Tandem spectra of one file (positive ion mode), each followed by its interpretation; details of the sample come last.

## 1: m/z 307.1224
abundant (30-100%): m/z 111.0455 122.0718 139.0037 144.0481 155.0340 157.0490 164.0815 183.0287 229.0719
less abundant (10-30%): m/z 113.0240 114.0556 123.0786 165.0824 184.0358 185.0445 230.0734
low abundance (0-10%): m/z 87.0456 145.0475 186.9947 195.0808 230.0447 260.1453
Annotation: Ion formula probably C14H19N4O2S+. This scan alone may not settle the call. tR 40 s.

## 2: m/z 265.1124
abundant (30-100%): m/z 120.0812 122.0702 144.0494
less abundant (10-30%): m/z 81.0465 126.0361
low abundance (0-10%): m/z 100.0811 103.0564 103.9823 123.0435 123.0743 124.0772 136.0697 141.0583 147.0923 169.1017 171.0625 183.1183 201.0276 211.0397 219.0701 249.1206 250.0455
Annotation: Ion formula C12H17N4OS+; adduct and structure open. This scan alone may not settle the call. tR 42 s.

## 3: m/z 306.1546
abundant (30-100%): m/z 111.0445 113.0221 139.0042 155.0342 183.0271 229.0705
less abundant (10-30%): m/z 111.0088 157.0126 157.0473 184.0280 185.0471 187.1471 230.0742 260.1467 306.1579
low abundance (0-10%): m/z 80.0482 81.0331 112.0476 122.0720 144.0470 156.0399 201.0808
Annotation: Ion formula probably C13H24NO7+. This scan alone may not settle the call. tR 44 s.

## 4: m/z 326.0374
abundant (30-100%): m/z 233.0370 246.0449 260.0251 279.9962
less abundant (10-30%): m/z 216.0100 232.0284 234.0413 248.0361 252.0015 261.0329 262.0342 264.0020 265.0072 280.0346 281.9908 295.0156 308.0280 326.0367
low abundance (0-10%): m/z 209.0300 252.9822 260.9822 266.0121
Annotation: [M+H]+ of C11H11N5O3S2, probably Urothion, CSc1c(C(O)CO)sc2nc3nc(N)[nH]c(=O)c3nc12. Class: Pteridines and derivatives. (p = 0.74). tR 98 s.
Ranked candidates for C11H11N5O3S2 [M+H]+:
- Urothion, CSc1c(C(O)CO)sc2nc3nc(N)[nH]c(=O)c3nc12, p=0.74
- not listed, p=0.26
Peaks:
- 232.0284 C9H6N5OS+
- 246.0449 C10H8N5OS+
- 248.0361 C10H8N4O2S+•
- 252.0015 C8H6N5OS2+
- 260.0251 C10H6N5O2S+
- 261.0329 C10H7N5O2S+•
- 264.0020 C9H6N5OS2+ from *c1sc2nc3nc(N)[nH]c(=O)c3nc2c1SC
- 265.0072 C9H7N5OS2+•
- 279.9962 C9H6N5O2S2+
- 308.0280 C11H10N5O2S2+
- 326.0367 precursor

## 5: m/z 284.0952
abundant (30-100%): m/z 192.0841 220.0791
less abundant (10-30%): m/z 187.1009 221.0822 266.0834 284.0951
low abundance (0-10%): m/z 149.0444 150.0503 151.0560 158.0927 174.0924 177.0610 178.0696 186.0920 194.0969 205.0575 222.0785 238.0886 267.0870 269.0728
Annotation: Ion C13H18NO4S+, likely [M+H]+ of C13H17NO4S; structure open. (p = 0.89). tR 104 s.
Peaks:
- 174.0924 C11H12NO+
- 178.0696 C10H12NS+
- 186.0920 C12H12NO+
- 192.0841 C11H14NS+
- 220.0791 C12H14NOS+
- 238.0886 C12H16NO2S+
- 266.0834 C13H16NO3S+
- 284.0951 precursor

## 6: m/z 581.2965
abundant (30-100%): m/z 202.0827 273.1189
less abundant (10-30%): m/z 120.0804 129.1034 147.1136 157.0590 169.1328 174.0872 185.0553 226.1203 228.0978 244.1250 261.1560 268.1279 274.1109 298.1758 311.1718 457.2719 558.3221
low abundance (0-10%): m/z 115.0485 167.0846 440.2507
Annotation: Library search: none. Formula: undetermined. Fragments with one fitting formula: 120.0804 C8H10N+. tR 109 s.

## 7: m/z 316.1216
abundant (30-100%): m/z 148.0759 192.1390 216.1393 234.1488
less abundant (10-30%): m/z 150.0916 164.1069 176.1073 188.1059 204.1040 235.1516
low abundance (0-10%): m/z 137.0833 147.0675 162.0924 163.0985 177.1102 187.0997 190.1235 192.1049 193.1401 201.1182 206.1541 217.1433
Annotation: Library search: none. Tentative formulas, best first: C14H22NO5S+ (92% of fragment height). If right, neutral C14H21NO5S, [M+H]+. If C14H22NO5S+: main product ions: 234.1488 C14H20NO2+, 216.1393 C14H18NO+, 206.1541 C13H20NO+, 204.1040 C9H18NO2S+, 192.1390 C12H18NO+, 192.1049 C8H18NO2S+, 190.1235 C12H16NO+, 188.1059 C12H14NO+, 176.1073 C11H14NO+, 164.1069 C10H14NO+, 162.0924 C10H12NO+, 150.0916 C9H12NO+, 148.0759 C9H10NO+. tR 114 s.

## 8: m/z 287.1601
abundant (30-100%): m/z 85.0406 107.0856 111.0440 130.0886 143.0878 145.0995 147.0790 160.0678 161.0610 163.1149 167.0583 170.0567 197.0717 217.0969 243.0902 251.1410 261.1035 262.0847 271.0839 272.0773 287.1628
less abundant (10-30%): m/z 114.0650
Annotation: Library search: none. Formula: undetermined. Fragments with one fitting formula: 107.0856 C8H11+, 85.0406 C3H5N2O+. tR 115 s.

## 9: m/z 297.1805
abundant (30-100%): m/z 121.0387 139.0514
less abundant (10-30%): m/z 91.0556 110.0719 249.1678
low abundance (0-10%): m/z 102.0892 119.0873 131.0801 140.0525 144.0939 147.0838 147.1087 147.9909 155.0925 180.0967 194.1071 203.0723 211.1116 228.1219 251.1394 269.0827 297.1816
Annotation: Ion formula probably C15H25N2O4+. This ion alone may not settle the call. tR 119 s.

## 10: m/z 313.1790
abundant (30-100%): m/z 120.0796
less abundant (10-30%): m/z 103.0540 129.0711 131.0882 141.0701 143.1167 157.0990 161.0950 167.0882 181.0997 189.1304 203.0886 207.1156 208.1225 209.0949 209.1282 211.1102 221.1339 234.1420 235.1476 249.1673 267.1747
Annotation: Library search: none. Formula: undetermined. Precursor loses CH2O2 to 267.1747. Fragments with one fitting formula: 141.0701 C11H9+, 103.0540 C8H7+. tR 121 s.

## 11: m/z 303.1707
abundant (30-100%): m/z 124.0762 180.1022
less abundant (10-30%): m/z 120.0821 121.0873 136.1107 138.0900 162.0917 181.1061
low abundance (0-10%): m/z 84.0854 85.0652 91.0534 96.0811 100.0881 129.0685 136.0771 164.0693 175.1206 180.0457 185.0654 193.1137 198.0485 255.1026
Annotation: Ion C17H23N2O3+, likely [M+H]+ of C17H22N2O3; structure open. This scan alone may not settle the call. (p = 0.77). tR 122 s.
Peaks:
- 85.0652 C5H9O+
- 91.0534 C7H7+
- 96.0811 C6H10N+
- 124.0762 C7H10NO+
- 162.0917 C10H12NO+
- 180.1022 C10H14NO2+

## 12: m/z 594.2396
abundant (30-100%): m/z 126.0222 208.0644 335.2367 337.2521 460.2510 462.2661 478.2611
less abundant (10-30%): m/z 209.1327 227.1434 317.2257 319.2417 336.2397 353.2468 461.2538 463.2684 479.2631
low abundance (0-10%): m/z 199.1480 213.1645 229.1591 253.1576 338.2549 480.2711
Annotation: Ion formula probably C26H44NO10S2+. Class: Steroids and steroid derivatives. (p = 0.64). tR 124 s.
Ranked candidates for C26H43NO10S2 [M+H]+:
- CC(CCC(=O)NCCS(=O)(=O)O)C1CCC2C3C(O)C=C4CC(OS(=O)(=O)O)CCC4(C)C3CC(O)C12C, p=0.30
- not listed, p=0.70
Peaks:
- 126.0222 C2H8NO3S+
- 199.1480 C15H19+
- 208.0644 C7H14NO4S+
- 209.1327 C16H17+
- 213.1645 C16H21+
- 227.1434 C16H19O+
- 229.1591 C16H21O+
- 253.1576 C18H21O+
- 317.2257 C24H29+
- 319.2417 C24H31+
- 335.2367 C24H31O+
- 337.2521 C24H33O+
- 353.2468 C24H33O2+
- 460.2510 C23H40O7S+•

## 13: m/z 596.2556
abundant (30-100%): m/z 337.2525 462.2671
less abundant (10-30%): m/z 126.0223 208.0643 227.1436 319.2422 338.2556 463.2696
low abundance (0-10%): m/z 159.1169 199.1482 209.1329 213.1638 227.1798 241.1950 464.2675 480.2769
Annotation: Tentatively 3-Sulfocholyltaurine, CC(CCC(=O)NCCS(=O)(=O)O)C1CCC2C3C(O)CC4CC(OS(=O)(=O)O)CCC4(C)C3CC(O)C12C or a related isomer (C26H45NO10S2, [M+H]+). (p = 0.53). tR 125 s.
Ranked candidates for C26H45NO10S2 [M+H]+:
- 3-Sulfocholyltaurine, CC(CCC(=O)NCCS(=O)(=O)O)C1CCC2C3C(O)CC4CC(OS(=O)(=O)O)CCC4(C)C3CC(O)C12C, p=0.40
- CC(CCC(=O)NCCS(=O)(=O)O)C1CCC2C3C(OS(=O)(=O)O)CC4CC(O)CCC4(C)C3CC(O)C12C, p=0.13
- CC(CCC(=O)NCCS(=O)(=O)O)C1CCC2C3C(OS(=O)(=O)O)C(O)C4CC(O)CCC4(C)C3CCC12C, p=0.06
- not listed, p=0.41
Peaks:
- 126.0223 C2H8NO3S+
- 159.1169 C12H15+
- 199.1482 C15H19+
- 208.0643 C7H14NO4S+
- 209.1329 C16H17+
- 213.1638 C16H21+
- 227.1436 C16H19O+
- 227.1798 C17H23+
- 241.1950 C18H25+
- 319.2422 C24H31+
- 337.2525 C24H33O+
- 462.2671 C22H40NO9+

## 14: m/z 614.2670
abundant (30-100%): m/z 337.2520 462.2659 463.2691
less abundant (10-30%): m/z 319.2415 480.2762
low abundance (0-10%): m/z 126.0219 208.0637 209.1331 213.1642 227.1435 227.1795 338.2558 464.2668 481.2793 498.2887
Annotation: Ion formula probably C26H48NO11S2+. This ion alone may not settle the call. (p = 0.75). tR 127 s.
Peaks:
- 126.0219 C2H8NO3S+
- 208.0637 C7H14NO4S+
- 209.1331 C16H17+
- 213.1642 C16H21+
- 227.1435 C16H19O+
- 227.1795 C17H23+
- 319.2415 C24H31+
- 337.2520 C24H33O+

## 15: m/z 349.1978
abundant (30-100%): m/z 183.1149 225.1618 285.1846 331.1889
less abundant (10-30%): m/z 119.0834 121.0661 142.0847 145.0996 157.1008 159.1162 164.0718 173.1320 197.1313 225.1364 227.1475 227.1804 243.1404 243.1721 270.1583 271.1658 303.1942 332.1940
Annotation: Ion formula probably C18H30NaO5+. This spectrum alone may not be enough to confirm it. (p = 0.54). tR 129 s.
Peaks:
- 157.1008 C12H13+
- 159.1162 C12H15+
- 173.1320 C13H17+
- 227.1804 C17H23+
- 243.1721 C15H24NaO+
- 271.1658 C16H24NaO2+
- 303.1942 C17H28NaO3+
- 331.1889 C18H28NaO4+

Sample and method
Sample origin: Mus musculus
MS platform: impact
Run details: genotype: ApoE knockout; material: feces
Dataset: ApoE-Knockout Mice Hypoxia Antibiotics
Repository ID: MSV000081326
